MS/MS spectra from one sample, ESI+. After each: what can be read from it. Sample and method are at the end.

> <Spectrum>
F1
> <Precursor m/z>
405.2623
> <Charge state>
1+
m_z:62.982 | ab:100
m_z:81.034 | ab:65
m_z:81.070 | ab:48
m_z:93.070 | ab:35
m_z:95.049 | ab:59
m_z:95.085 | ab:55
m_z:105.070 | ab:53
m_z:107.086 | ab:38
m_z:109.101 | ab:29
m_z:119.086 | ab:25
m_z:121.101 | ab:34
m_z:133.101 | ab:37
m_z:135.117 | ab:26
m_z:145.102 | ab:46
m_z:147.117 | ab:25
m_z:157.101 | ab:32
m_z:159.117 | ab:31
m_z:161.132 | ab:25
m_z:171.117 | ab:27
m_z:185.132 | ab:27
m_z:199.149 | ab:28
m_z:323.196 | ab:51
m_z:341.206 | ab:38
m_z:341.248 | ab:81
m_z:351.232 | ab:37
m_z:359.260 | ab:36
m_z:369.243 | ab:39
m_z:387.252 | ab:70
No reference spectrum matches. Formula: undetermined. Losses from the precursor: H2O to 387.252. Small ions: 171.117 C13H15+, 161.132 C12H17+, 159.117 C12H15+, 157.101 C12H13+, 147.117 C11H15+, 145.102 C11H13+, 135.117 C10H15+, 133.101 C10H13+, 121.101 C9H13+, 119.086 C9H11+, 109.101 C8H13+, 107.086 C8H11+, 105.070 C8H9+, 95.085 C7H11+, 95.049 C6H7O+, 93.070 C7H9+, 81.070 C6H9+, 81.034 C5H5O+. Retention 290 s.

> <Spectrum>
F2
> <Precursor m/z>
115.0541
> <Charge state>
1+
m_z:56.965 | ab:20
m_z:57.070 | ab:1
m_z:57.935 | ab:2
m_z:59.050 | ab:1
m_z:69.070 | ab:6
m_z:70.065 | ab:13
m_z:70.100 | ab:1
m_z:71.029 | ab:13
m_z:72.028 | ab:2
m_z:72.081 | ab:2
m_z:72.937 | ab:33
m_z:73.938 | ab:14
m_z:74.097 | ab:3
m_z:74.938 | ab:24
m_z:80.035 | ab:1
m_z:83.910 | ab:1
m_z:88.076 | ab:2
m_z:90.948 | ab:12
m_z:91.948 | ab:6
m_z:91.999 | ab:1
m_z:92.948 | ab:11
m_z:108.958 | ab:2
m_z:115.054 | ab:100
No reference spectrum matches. Formula: undetermined. Retention 283 s.

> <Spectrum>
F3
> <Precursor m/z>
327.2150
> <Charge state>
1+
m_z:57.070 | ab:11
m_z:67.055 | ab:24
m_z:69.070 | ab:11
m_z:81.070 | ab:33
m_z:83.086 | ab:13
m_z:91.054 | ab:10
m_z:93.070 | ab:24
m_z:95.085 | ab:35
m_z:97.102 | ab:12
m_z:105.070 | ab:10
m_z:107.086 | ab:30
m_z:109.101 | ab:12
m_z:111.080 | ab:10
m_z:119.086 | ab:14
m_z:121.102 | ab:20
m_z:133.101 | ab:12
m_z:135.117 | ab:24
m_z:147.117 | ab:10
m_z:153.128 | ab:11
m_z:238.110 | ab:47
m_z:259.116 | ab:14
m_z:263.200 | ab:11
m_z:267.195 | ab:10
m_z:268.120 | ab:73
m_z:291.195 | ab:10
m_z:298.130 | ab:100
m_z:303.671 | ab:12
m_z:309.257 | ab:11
Tentative composition C18H31O5+. This scan alone may not settle the call. Retention 290 s.
Peak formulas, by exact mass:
291.195 C18H27O3+ loss of 2 H2O
267.195 C16H27O3+ loss of C2H4O2
263.200 C17H27O2+ loss of CH2O2 + H2O
153.128 C10H17O+
147.117 C11H15+
135.117 C10H15+
133.101 C10H13+
121.102 C9H13+
119.086 C9H11+
111.080 C7H11O+
109.101 C8H13+
107.086 C8H11+
105.070 C8H9+
97.102 C7H13+
95.085 C7H11+
93.070 C7H9+
91.054 C7H7+
83.086 C6H11+
81.070 C6H9+
69.070 C5H9+
67.055 C5H7+
57.070 C4H9+

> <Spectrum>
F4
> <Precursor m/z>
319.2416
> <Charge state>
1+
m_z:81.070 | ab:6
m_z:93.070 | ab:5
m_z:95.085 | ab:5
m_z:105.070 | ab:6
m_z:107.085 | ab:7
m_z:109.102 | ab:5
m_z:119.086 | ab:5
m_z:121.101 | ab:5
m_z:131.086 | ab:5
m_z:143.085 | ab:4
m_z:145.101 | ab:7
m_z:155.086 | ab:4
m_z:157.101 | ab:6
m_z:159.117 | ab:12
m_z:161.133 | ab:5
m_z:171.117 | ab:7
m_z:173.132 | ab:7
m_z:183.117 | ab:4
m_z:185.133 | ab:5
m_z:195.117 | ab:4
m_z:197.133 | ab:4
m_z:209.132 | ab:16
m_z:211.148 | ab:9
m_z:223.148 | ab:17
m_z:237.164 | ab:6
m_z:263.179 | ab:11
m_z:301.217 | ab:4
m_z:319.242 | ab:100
Tentative composition C24H31+. Retention 282 s.
Peak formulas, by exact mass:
319.242 C24H31+ (precursor)
263.179 C20H23+ loss of C4H8
237.164 C18H21+ loss of C6H10
223.148 C17H19+ loss of C7H12
211.148 C16H19+
209.132 C16H17+
197.133 C15H17+
195.117 C15H15+
185.133 C14H17+
183.117 C14H15+
173.132 C13H17+
171.117 C13H15+
161.133 C12H17+
159.117 C12H15+
157.101 C12H13+
155.086 C12H11+
145.101 C11H13+
143.085 C11H11+
131.086 C10H11+
121.101 C9H13+
119.086 C9H11+
109.102 C8H13+
107.085 C8H11+
105.070 C8H9+
95.085 C7H11+
93.070 C7H9+
81.070 C6H9+

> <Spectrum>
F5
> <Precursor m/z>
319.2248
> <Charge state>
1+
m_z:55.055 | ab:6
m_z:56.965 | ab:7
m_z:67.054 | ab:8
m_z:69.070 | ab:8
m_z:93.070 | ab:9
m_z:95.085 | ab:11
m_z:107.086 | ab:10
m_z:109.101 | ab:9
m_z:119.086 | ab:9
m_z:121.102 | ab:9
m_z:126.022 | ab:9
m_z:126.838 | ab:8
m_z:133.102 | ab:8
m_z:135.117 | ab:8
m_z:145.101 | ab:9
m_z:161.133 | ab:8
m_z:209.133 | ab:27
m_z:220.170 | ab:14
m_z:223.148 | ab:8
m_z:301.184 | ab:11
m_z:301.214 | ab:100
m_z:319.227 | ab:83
Composition C20H31O3+; not identified further. This scan alone may not settle the call. Retention 285 s.

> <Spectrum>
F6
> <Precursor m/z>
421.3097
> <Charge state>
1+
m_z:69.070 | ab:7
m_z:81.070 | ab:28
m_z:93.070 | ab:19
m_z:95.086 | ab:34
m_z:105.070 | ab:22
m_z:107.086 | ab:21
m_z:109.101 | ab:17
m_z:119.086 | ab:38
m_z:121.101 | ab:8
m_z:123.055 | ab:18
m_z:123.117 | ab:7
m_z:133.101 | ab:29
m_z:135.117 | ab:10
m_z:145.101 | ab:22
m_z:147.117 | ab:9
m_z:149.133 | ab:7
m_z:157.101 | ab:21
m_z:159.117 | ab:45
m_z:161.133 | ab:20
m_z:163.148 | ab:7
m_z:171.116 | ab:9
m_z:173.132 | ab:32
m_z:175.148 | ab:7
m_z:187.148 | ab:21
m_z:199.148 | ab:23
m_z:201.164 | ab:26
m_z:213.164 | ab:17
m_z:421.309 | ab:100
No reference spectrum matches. Formula: undetermined. Small ions: 173.132 C13H17+, 171.116 C13H15+, 163.148 C12H19+, 161.133 C12H17+, 159.117 C12H15+, 157.101 C12H13+, 149.133 C11H17+, 147.117 C11H15+, 145.101 C11H13+, 135.117 C10H15+, 133.101 C10H13+, 123.117 C9H15+, 123.055 C6H7N2O+, 121.101 C9H13+, 119.086 C9H11+, 109.101 C8H13+, 107.086 C8H11+, 105.070 C8H9+, 95.086 C7H11+, 93.070 C7H9+, 81.070 C6H9+, 69.070 C5H9+. Retention 284 s.

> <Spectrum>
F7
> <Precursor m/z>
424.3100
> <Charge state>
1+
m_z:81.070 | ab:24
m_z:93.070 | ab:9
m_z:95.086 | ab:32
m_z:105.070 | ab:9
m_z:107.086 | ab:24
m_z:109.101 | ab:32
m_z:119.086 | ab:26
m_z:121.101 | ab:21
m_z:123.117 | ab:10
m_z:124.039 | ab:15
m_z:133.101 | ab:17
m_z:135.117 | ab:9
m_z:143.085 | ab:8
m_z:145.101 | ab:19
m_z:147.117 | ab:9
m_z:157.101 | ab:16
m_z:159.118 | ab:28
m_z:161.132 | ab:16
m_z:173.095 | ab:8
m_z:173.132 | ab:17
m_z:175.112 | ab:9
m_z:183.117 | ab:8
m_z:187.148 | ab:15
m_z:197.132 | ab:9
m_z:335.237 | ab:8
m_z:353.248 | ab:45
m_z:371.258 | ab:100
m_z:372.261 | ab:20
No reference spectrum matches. Formula: undetermined. Small ions: 173.132 C13H17+, 161.132 C12H17+, 157.101 C12H13+, 147.117 C11H15+, 145.101 C11H13+, 143.085 C11H11+, 135.117 C10H15+, 133.101 C10H13+, 124.039 C6H6NO2+, 123.117 C9H15+, 121.101 C9H13+, 119.086 C9H11+, 109.101 C8H13+, 107.086 C8H11+, 105.070 C8H9+, 95.086 C7H11+, 93.070 C7H9+, 81.070 C6H9+. Retention 289 s.

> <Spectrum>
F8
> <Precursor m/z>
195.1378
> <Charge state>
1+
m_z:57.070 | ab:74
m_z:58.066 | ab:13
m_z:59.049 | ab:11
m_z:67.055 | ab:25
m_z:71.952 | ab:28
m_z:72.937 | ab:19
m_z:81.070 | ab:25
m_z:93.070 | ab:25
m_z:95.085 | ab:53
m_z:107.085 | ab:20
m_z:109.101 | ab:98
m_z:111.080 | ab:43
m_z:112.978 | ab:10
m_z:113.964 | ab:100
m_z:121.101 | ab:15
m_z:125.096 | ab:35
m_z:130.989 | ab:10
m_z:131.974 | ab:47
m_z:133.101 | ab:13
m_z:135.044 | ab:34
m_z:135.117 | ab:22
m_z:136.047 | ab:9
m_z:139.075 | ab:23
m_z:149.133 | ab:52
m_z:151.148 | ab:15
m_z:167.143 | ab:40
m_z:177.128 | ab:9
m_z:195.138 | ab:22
C12H19O2+; most likely C12H18O2 as [M+H]+. No structure assigned. Retention 286 s.
Peak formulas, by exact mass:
195.138 C12H19O2+ (precursor)
177.128 C12H17O+ loss of H2O
167.143 C11H19O+ loss of CO
151.148 C11H19+ loss of CO2
149.133 C11H17+ loss of CH2O2
139.075 C8H11O2+ loss of C4H8
135.117 C10H15+ loss of C2H4O2
133.101 C10H13+ loss of C2H6O2
125.096 C8H13O+ loss of C4H6O
121.101 C9H13+ loss of C3H6O2
111.080 C7H11O+ loss of C5H8O
109.101 C8H13+ loss of C4H6O2
107.085 C8H11+ loss of C4H8O2
95.085 C7H11+
93.070 C7H9+
81.070 C6H9+
67.055 C5H7+
59.049 C3H7O+
57.070 C4H9+

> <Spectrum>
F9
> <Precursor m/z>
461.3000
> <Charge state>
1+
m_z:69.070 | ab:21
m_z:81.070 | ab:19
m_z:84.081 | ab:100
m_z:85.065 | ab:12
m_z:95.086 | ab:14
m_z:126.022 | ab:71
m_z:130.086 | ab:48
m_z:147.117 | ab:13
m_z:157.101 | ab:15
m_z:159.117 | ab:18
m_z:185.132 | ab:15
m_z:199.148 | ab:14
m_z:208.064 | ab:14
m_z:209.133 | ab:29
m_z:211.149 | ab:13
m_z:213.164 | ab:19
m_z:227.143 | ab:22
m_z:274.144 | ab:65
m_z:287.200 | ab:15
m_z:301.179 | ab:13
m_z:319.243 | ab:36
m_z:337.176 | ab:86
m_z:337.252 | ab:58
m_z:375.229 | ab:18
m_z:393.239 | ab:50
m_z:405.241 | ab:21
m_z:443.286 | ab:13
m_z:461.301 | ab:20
C26H41N2O5+; most likely C26H40N2O5 as [M+H]+. No structure assigned. Retention 283 s.
Peak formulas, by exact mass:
461.301 C26H41N2O5+ (precursor)
393.239 C21H33N2O5+ loss of C5H8
375.229 C21H31N2O4+ loss of C5H10O
337.252 C24H33O+
337.176 C17H25N2O5+
319.243 C24H31+
301.179 C19H25O3+
287.200 C19H27O2+
274.144 C16H20NO3+
227.143 C16H19O+
213.164 C16H21+
211.149 C16H19+
209.133 C16H17+
208.064 C13H8N2O+•
199.148 C15H19+
185.132 C14H17+
159.117 C12H15+
157.101 C12H13+
147.117 C11H15+
130.086 C6H12NO2+
95.086 C7H11+
85.065 C5H9O+
84.081 C5H10N+
81.070 C6H9+
69.070 C5H9+

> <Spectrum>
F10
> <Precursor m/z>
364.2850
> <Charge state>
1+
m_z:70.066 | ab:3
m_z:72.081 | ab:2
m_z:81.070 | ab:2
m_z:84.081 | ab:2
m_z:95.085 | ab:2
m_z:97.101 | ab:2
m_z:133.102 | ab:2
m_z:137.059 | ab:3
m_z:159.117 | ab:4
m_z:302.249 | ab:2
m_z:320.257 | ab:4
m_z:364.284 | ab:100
Tentative composition C22H38NO3+. Retention 287 s.
Peak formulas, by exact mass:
364.284 C22H38NO3+ (precursor)
320.257 C20H34NO2+ loss of C2H4O
302.249 C20H32NO+ loss of C2H6O2
159.117 C12H15+
137.059 C8H9O2+
133.102 C10H13+
97.101 C7H13+
95.085 C7H11+
84.081 C5H10N+
81.070 C6H9+
72.081 C4H10N+
70.066 C4H8N+

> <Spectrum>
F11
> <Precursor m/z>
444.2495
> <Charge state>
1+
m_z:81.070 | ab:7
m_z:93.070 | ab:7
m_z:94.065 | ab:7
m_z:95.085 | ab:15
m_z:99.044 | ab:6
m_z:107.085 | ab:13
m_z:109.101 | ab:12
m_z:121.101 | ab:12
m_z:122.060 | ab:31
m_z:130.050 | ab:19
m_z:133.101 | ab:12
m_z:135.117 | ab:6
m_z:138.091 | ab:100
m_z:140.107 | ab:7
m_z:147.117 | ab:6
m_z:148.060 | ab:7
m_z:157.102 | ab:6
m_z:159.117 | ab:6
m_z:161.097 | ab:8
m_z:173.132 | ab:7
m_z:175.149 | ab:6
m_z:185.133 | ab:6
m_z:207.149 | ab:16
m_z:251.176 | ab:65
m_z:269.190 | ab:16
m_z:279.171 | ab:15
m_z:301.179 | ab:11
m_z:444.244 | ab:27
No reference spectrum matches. Formula candidates: C22H39NO6P+ 0.36; C24H34N3O5+ 0.14. Small ions: 173.132 C13H17+, 159.117 C12H15+, 157.102 C12H13+, 148.060 C5H10NO4+, 147.117 C11H15+, 140.107 C8H14NO+, 138.091 C8H12NO+, 135.117 C10H15+, 133.101 C10H13+, 130.050 C5H8NO3+, 122.060 C7H8NO+, 121.101 C9H13+, 109.101 C8H13+, 107.085 C8H11+, 99.044 C5H7O2+, 95.085 C7H11+, 94.065 C6H8N+, 93.070 C7H9+, 81.070 C6H9+. Retention 284 s.

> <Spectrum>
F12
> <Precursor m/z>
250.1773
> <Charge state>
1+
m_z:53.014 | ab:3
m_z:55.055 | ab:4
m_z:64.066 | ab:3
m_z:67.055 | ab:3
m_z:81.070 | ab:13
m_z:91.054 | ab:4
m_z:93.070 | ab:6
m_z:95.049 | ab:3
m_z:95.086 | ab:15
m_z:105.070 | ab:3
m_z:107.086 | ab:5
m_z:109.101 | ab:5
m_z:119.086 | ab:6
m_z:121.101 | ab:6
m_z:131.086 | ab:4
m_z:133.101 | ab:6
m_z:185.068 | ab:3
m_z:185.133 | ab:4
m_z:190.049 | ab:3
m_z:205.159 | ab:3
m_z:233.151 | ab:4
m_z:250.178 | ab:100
C13H25NNaO2+; most likely C13H25NO2 as [M+Na]+. No structure assigned. This ion alone may not settle the call. Retention 285 s.
Peak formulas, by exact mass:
250.178 C13H25NNaO2+ (precursor)
233.151 C13H22NaO2+ loss of NH3
133.101 C10H13+
131.086 C10H11+
121.101 C9H13+
119.086 C9H11+
109.101 C8H13+
107.086 C8H11+
105.070 C8H9+
95.086 C7H11+
95.049 C6H7O+
93.070 C7H9+
91.054 C7H7+
81.070 C6H9+
67.055 C5H7+
55.055 C4H7+

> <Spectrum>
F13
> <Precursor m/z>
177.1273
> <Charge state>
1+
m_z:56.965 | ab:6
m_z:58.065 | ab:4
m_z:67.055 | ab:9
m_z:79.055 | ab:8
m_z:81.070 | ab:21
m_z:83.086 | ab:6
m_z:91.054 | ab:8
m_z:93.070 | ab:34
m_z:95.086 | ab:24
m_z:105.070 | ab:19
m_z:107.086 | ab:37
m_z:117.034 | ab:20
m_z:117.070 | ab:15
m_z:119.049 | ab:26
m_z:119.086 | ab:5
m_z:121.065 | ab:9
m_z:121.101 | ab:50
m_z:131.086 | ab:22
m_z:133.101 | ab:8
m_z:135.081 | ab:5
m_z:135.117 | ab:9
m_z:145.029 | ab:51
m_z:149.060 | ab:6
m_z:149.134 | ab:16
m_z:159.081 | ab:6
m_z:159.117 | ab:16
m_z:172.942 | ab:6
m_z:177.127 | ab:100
Composition C12H17O+; not identified further. Retention 289 s.
Peak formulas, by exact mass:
177.127 C12H17O+ (precursor)
159.117 C12H15+ loss of H2O
135.117 C10H15+ loss of C2H2O
135.081 C9H11O+ loss of C3H6
133.101 C10H13+ loss of C2H4O
131.086 C10H11+ loss of C2H6O
121.101 C9H13+ loss of C3H4O
121.065 C8H9O+ loss of C4H8
119.086 C9H11+ loss of C3H6O
119.049 C8H7O+ loss of C4H10
117.070 C9H9+ loss of C3H8O
107.086 C8H11+ loss of C4H6O
105.070 C8H9+ loss of C4H8O
95.086 C7H11+ loss of C5H6O
93.070 C7H9+ loss of C5H8O
91.054 C7H7+ loss of C5H10O
83.086 C6H11+ loss of C6H6O
81.070 C6H9+ loss of C6H8O
79.055 C6H7+ loss of C6H10O
67.055 C5H7+

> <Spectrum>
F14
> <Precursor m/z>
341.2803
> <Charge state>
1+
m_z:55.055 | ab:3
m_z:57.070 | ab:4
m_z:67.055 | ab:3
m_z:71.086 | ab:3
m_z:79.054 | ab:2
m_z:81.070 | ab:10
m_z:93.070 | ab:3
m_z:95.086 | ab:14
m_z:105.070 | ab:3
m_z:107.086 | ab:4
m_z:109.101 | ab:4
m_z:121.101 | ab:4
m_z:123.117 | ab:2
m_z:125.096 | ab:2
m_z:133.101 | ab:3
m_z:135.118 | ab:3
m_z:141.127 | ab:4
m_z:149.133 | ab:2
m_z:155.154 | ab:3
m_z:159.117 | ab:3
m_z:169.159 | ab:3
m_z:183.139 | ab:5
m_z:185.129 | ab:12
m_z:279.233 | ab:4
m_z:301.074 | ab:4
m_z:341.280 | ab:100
Tentative composition C19H37N2O3+. This scan alone may not settle the call. Retention 287 s.
Peak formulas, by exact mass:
341.280 C19H37N2O3+ (precursor)
279.233 C18H31O2+ loss of CH6N2O
185.129 C9H17N2O2+
183.139 C11H19O2+
169.159 C11H21O+
159.117 C12H15+
155.154 C9H19N2+
149.133 C11H17+
141.127 C9H17O+
135.118 C10H15+
133.101 C10H13+
125.096 C8H13O+
123.117 C9H15+
121.101 C9H13+
109.101 C8H13+
107.086 C8H11+
105.070 C8H9+
95.086 C7H11+
93.070 C7H9+
81.070 C6H9+
79.054 C6H7+
71.086 C5H11+
67.055 C5H7+
57.070 C4H9+
55.055 C4H7+

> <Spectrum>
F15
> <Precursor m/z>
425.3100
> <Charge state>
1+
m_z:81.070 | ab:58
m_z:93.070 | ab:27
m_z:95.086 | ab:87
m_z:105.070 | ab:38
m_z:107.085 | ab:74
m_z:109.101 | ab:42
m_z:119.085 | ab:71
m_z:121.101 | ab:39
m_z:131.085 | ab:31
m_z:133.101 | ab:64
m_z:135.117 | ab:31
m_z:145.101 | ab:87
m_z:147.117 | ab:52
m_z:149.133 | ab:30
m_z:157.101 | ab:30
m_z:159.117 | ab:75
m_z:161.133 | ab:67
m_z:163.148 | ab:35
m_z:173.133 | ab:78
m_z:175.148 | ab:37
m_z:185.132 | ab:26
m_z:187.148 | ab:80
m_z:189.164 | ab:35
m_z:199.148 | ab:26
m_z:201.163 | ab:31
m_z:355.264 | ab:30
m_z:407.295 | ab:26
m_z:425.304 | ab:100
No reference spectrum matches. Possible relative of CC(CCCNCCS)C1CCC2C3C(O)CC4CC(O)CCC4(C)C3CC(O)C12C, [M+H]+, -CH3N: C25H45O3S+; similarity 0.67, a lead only. Formula candidates: C21H45O8+ 0.83. Top candidate: [M+H]+ of C21H44O8. Under C21H45O8+: peaks explained: 201.163 C15H21+, 199.148 C15H19+, 189.164 C14H21+, 187.148 C14H19+, 185.132 C14H17+, 175.148 C13H19+, 173.133 C13H17+, 163.148 C12H19+, 161.133 C12H17+, 159.117 C12H15+, 157.101 C12H13+, 149.133 C11H17+, 147.117 C11H15+, 145.101 C11H13+, 135.117 C10H15+, 133.101 C10H13+, 131.085 C10H11+, 121.101 C9H13+, 119.085 C9H11+, 109.101 C8H13+, 107.085 C8H11+, 105.070 C8H9+, 95.086 C7H11+, 93.070 C7H9+, 81.070 C6H9+. Retention 285 s.

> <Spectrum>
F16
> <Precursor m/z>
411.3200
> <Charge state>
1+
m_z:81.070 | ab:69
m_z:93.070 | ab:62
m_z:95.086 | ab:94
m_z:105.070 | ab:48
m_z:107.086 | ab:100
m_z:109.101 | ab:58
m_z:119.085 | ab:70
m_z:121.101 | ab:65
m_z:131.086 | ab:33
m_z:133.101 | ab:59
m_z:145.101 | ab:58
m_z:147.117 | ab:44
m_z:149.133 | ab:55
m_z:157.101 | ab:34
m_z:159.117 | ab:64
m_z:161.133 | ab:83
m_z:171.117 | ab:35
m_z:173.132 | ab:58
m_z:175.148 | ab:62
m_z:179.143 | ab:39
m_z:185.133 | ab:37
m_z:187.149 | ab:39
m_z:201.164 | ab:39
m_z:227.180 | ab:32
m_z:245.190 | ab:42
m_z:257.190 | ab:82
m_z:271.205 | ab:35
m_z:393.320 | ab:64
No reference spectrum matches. Formula candidates: C23H43N2O4+ 0.15. Small ions: 173.132 C13H17+, 171.117 C13H15+, 161.133 C12H17+, 159.117 C12H15+, 157.101 C12H13+, 149.133 C11H17+, 147.117 C11H15+, 145.101 C11H13+, 133.101 C10H13+, 131.086 C10H11+, 121.101 C9H13+, 119.085 C9H11+, 109.101 C8H13+, 107.086 C8H11+, 105.070 C8H9+, 95.086 C7H11+, 93.070 C7H9+, 81.070 C6H9+. Retention 283 s.

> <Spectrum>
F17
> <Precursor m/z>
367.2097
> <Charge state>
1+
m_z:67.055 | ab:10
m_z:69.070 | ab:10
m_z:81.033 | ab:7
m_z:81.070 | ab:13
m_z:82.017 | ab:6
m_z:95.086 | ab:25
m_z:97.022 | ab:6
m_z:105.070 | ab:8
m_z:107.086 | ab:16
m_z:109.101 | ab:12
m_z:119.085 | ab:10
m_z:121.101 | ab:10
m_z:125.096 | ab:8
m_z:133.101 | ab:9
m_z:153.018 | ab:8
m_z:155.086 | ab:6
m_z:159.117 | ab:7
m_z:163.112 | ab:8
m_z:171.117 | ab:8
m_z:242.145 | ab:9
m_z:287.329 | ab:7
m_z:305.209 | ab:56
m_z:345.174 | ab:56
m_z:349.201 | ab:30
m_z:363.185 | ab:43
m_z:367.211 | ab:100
Tentative composition C20H31O6+. This ion alone may not settle the call. Retention 282 s.
Peak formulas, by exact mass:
367.211 C20H31O6+ (precursor)
349.201 C20H29O5+ loss of H2O
171.117 C13H15+
163.112 C11H15O+
159.117 C12H15+
153.018 C7H5O4+
133.101 C10H13+
125.096 C8H13O+
121.101 C9H13+
119.085 C9H11+
109.101 C8H13+
107.086 C8H11+
105.070 C8H9+
95.086 C7H11+
81.070 C6H9+
81.033 C5H5O+
69.070 C5H9+
67.055 C5H7+

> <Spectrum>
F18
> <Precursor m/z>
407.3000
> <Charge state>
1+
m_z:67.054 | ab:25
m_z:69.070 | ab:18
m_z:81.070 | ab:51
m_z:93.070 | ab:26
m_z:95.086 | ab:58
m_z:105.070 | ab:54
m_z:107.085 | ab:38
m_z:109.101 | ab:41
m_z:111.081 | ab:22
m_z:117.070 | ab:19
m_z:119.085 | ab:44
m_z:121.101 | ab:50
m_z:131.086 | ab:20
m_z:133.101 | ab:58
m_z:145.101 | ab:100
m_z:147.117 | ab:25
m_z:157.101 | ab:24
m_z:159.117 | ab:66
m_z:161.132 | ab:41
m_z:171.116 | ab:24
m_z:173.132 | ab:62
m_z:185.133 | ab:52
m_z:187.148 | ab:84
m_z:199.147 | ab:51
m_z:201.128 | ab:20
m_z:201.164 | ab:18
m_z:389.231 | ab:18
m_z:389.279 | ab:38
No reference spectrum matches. Formula candidates: C21H43O7+ 0.81. Top candidate: [M+H]+ of C21H42O7. Under C21H43O7+: peaks explained: 201.164 C15H21+, 201.128 C14H17O+, 199.147 C15H19+, 187.148 C14H19+, 185.133 C14H17+, 173.132 C13H17+, 171.116 C13H15+, 161.132 C12H17+, 159.117 C12H15+, 157.101 C12H13+, 147.117 C11H15+, 145.101 C11H13+, 133.101 C10H13+, 131.086 C10H11+, 121.101 C9H13+, 119.085 C9H11+, 117.070 C9H9+, 111.081 C7H11O+, 109.101 C8H13+, 107.085 C8H11+, 105.070 C8H9+, 95.086 C7H11+, 93.070 C7H9+, 81.070 C6H9+, 69.070 C5H9+, 67.054 C5H7+. Retention 283 s.

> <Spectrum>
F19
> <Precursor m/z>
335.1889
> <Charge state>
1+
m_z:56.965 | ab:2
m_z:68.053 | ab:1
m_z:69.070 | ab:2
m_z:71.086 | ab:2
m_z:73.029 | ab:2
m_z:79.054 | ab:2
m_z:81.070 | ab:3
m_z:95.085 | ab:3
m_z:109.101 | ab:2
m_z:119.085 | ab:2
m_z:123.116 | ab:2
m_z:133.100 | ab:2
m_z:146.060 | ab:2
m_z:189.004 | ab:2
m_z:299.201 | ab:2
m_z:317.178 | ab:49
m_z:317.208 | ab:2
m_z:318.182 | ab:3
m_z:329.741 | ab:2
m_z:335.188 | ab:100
Tentative composition C19H28ClN2O+. This scan alone may not settle the call. Retention 286 s.
Peak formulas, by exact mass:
335.188 C19H28ClN2O+ (precursor)
317.178 C19H26ClN2+ loss of H2O
119.085 C9H11+
95.085 C7H11+
81.070 C6H9+

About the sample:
Organism: Mus musculus
Acquired on: Q Exactive
Sample: extract: methanol-water (1:1); sleep: sleep deprivation; treatment: MV; time: post stress; strain: C57BL/6N; latitude and longitude as deposited: 42.06 N, 87.67 W; material: stool; method: C18 reverse phase, positive mode, Q Exactive
Project: ONR Primary - Stool
MassIVE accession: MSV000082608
